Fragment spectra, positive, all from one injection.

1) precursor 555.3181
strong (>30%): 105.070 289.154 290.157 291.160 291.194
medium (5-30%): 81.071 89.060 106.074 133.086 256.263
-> By mass alone: 133.086 C6H13O3+, 105.070 C8H9+, 89.060 C4H9O2+, 81.071 C6H9+. Often a marker: 89.060 (polyethylene glycol unit); isomers are possible. Eluted at 728 s.

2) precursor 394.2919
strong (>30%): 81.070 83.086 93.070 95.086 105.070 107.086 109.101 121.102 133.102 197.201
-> By mass alone: 133.102 C10H13+, 121.102 C9H13+, 109.101 C8H13+, 107.086 C8H11+, 105.070 C8H9+, 95.086 C7H11+, 93.070 C7H9+, 83.086 C6H11+, 81.070 C6H9+. Eluted at 729 s.

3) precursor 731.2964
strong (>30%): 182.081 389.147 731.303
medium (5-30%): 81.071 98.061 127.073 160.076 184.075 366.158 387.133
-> By mass alone: 98.061 C5H8NO+, 81.071 C6H9+. Eluted at 733 s.

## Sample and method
Organism listed for the study: Streptomyces
MS platform: Q Exactive
This injection: extract: methanol
Project: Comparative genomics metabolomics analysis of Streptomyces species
